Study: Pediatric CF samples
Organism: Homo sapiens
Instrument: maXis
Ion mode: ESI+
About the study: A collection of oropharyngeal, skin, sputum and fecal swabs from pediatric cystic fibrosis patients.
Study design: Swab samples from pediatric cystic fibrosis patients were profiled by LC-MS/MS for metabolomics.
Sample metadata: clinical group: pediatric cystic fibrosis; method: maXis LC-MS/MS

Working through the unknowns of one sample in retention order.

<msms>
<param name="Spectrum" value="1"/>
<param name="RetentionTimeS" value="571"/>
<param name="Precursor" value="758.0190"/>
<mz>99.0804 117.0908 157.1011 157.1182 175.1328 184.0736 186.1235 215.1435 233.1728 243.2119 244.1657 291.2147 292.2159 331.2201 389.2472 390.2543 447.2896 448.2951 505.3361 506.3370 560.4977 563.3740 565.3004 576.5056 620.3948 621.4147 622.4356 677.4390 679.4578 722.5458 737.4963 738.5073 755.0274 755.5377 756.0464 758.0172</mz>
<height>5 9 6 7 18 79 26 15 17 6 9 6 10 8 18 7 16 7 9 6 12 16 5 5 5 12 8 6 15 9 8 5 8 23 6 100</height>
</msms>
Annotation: Low-mass fragments fit 157.1011 C12H13+, 117.0908 C6H13O2+, 99.0804 C6H11O+. No formula scored well. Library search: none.

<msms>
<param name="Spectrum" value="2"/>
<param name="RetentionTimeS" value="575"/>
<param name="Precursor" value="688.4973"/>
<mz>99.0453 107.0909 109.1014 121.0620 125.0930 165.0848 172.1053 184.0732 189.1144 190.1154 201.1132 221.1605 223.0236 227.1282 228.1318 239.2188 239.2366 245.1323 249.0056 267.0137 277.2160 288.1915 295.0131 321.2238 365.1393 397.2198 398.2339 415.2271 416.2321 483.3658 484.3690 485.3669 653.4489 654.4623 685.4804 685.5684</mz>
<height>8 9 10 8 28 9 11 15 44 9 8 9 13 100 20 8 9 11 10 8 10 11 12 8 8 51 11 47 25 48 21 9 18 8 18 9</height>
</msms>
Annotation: The ion is C37H70NO10+. A better scan would help confirm this.

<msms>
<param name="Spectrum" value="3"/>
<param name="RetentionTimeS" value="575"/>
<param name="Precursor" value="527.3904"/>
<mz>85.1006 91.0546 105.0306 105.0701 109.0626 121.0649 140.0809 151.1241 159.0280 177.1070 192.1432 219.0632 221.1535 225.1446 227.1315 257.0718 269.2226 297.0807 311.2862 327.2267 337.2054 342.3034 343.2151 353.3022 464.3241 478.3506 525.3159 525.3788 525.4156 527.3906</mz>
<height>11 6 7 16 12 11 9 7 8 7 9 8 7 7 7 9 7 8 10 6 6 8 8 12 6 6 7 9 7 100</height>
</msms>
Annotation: Best ion formula, uncertain: C28H56NaO7+. This ion alone may not settle the call.
